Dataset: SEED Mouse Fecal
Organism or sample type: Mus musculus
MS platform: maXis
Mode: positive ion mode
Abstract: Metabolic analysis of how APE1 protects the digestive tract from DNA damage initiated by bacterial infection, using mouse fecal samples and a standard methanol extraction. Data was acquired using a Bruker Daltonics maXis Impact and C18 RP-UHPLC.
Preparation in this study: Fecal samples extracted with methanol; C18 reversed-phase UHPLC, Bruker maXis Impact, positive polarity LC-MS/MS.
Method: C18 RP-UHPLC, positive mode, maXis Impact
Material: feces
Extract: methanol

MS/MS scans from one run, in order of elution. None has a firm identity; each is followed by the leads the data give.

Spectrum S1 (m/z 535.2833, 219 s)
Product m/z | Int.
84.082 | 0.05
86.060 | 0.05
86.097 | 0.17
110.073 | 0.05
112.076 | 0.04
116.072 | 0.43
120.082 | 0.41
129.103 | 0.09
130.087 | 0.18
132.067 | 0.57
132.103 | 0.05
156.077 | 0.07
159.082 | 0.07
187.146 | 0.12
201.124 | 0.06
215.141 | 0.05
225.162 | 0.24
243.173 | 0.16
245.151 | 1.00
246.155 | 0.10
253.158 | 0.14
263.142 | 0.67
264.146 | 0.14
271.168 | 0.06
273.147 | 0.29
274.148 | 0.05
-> C26H39N4O8+; most likely C26H38N4O8 as [M+H]+. No structure assigned. This scan alone may not settle the call. Confidence 0.72.
Annotated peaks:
  201.124 C9H17N2O3+
  187.146 C9H19N2O2+
  159.082 C11H11O+
  156.077 C6H10N3O2+
  132.103 C6H14NO2+
  132.067 C5H10NO3+
  130.087 C6H12NO2+
  129.103 C6H13N2O+
  120.082 C8H10N+
  116.072 C5H10NO2+
  112.076 C6H10NO+
  110.073 C5H8N3+
  86.097 C5H12N+
  86.060 C4H8NO+
  84.082 C5H10N+

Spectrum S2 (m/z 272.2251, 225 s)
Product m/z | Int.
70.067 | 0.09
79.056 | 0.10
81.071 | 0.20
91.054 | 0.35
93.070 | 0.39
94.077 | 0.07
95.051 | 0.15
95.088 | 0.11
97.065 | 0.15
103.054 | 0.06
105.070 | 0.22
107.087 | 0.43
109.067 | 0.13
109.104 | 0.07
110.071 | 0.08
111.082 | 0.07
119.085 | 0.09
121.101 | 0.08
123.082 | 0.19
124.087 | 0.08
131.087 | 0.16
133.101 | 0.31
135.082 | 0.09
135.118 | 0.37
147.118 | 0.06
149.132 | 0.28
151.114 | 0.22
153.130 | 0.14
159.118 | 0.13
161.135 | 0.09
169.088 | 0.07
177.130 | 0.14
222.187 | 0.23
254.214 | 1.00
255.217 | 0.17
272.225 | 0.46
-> Best ion formula, uncertain: C15H30NO3+. This scan alone may not settle the call. Confidence 0.73.
Annotated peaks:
  272.225 precursor
  254.214 C15H28NO2+ (H2O lost)
  222.187 C14H24NO+ (CH6O2 lost)
  159.118 C12H15+
  149.132 C11H17+
  147.118 C11H15+
  135.118 C10H15+
  135.082 C9H11O+
  133.101 C10H13+
  131.087 C10H11+
  123.082 C8H11O+
  121.101 C9H13+
  119.085 C9H11+
  111.082 C7H11O+
  109.067 C7H9O+
  107.087 C8H11+
  105.070 C8H9+
  103.054 C8H7+
  97.065 C6H9O+
  95.051 C6H7O+
  93.070 C7H9+
  91.054 C7H7+
  81.071 C6H9+
  79.056 C6H7+

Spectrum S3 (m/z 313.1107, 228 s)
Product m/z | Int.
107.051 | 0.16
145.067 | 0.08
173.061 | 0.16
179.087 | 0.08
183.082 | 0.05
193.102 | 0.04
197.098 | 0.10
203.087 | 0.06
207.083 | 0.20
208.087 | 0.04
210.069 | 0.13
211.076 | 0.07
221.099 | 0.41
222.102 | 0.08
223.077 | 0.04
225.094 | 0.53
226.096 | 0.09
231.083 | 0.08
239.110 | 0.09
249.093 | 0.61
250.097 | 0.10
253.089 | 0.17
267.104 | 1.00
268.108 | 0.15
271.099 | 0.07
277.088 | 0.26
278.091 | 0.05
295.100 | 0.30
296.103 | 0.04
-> C18H17O5+; most likely C18H16O5 as [M+H]+. No structure assigned. Confidence 0.90.
Annotated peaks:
  295.100 C18H15O4+ (H2O lost)
  277.088 C18H13O3+ (2 H2O lost)
  271.099 C16H15O4+ (C2H2O lost)
  267.104 C17H15O3+ (CH2O2 lost)
  253.089 C16H13O3+ (C2H4O2 lost)
  249.093 C17H13O2+ (CH2O2 + H2O lost)
  239.110 C16H15O2+ (C2H2O3 lost)
  231.083 C17H11O+ (CH6O4 lost)
  225.094 C15H13O2+ (C3H4O3 lost)
  223.077 C15H11O2+ (C3H6O3 lost)
  221.099 C16H13O+ (C2H4O4 lost)
  211.076 C14H11O2+
  207.083 C15H11O+
  203.087 C16H11+
  197.098 C14H13O+
  193.102 C15H13+
  183.082 C13H11O+
  179.087 C14H11+
  173.061 C11H9O2+
  145.067 C10H9O+
  107.051 C7H7O+

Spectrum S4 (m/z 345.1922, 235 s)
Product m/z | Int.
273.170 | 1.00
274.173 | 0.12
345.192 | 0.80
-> C15H30NaO7+; most likely C15H30O7 as [M+Na]+. No structure assigned. This scan alone may not settle the call. Confidence 0.73.
Possible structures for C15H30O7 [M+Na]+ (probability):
  CCCCOCCOCCOCCOCCOCCC(=O)O 0.29
  other 0.71

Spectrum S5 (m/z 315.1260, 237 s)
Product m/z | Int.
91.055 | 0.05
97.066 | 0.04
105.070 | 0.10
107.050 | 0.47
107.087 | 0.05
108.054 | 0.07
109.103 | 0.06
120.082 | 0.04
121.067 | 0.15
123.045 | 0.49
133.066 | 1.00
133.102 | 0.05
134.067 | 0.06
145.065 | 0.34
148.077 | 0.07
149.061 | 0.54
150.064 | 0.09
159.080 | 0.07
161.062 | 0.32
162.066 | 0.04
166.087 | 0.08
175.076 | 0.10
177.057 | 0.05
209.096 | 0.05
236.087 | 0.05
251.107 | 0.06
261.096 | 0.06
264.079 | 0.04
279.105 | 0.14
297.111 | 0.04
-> [M+H]+ of C18H18O5; a weak lead is 5-Hydroxyenterolactone, O=C1OCC(Cc2cccc(O)c2)C1Cc1cc(O)cc(O)c1 or something close to it. Confidence 0.51.
Possible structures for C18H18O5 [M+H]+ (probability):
  5-Hydroxyenterolactone, O=C1OCC(Cc2cccc(O)c2)C1Cc1cc(O)cc(O)c1 0.15
  4-Hydroxyenterolactone, O=C1OCC(Cc2cccc(O)c2)C1Cc1ccc(O)c(O)c1 0.05
  7-Hydroxyenterolactone, O=C1OCC(Cc2cccc(O)c2)C1C(O)c1cccc(O)c1 0.05
  2-Hydroxyenterolactone, O=C1OCC(Cc2cccc(O)c2)C1Cc1cccc(O)c1O 0.05
  6'-Hydroxyenterolactone, O=C1OCC(Cc2cc(O)ccc2O)C1Cc1cccc(O)c1 0.04
  other 0.66
Annotated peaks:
  297.111 C18H17O4+ (H2O lost)
  279.105 C18H15O3+ (2 H2O lost)
  251.107 C17H15O2+ (CH2O2 + H2O lost)
  209.096 C15H13O+
  175.076 C11H11O2+
  159.080 C11H11O+
  149.061 C9H9O2+
  145.065 C10H9O+
  133.102 C10H13+
  133.066 C9H9O+
  123.045 C7H7O2+
  121.067 C8H9O+
  107.087 C8H11+
  107.050 C7H7O+
  105.070 C8H9+
  97.066 C6H9O+
  91.055 C7H7+

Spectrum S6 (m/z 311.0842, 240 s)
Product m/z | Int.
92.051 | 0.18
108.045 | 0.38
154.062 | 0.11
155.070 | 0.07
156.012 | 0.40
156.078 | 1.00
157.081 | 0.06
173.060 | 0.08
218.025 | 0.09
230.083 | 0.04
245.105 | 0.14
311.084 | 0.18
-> [M+H]+ of C12H14N4O4S; best candidate, uncertain: Sulfadimethoxine, COc1cc(NS(=O)(=O)c2ccc(N)cc2)nc(OC)n1. This scan alone may not settle the call. Confidence 0.69.
Possible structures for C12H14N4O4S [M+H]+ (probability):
  Sulfadimethoxine, COc1cc(NS(=O)(=O)c2ccc(N)cc2)nc(OC)n1 0.69
  sulphamoprine, COc1cc(OC)nc(NS(=O)(=O)c2ccc(N)cc2)n1 0.08
  Sulfadoxine, COc1ncnc(NS(=O)(=O)c2ccc(N)cc2)c1OC 0.04
  other 0.19
Annotated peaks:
  311.084 precursor
  245.105 C12H13N4O2+ (H2O2S lost)
  156.078 C6H10N3O2+
  156.012 C6H6NO2S+
  155.070 C8H11O3+
  154.062 C6H8N3O2+
  108.045 C6H6NO+
  92.051 C6H6N+

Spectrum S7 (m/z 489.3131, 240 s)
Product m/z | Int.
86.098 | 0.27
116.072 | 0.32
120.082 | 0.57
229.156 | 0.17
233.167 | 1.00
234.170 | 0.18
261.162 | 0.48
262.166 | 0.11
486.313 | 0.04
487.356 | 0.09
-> C26H41N4O5+; most likely C26H40N4O5 as [M+H]+. No structure assigned. This scan alone may not settle the call. Confidence 0.81.
Annotated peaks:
  233.167 C14H21N2O+
  120.082 C8H10N+
  116.072 C5H10NO2+
  86.098 C5H12N+

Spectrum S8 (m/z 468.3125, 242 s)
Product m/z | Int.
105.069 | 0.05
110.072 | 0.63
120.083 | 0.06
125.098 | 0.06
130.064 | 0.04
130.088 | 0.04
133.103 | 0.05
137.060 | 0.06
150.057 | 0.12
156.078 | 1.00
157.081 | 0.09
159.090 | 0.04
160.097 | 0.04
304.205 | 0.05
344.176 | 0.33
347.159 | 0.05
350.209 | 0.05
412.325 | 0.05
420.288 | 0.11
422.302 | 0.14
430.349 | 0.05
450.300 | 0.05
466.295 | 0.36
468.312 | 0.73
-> Best ion formula, uncertain: C24H42N3O6+. This scan alone may not settle the call. Confidence 0.74.
Annotated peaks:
  468.312 precursor
  450.300 C24H40N3O5+ (H2O lost)
  422.302 C23H40N3O4+ (CH2O2 lost)
  420.288 C23H38N3O4+ (CH4O2 lost)
  160.097 C7H14NO3+
  159.090 C10H11N2+
  156.078 C6H10N3O2+
  150.057 C8H8NO2+
  137.060 C8H9O2+
  133.103 C10H13+
  130.088 C6H12NO2+
  130.064 C9H8N+
  125.098 C8H13O+
  110.072 C5H8N3+
  105.069 C8H9+
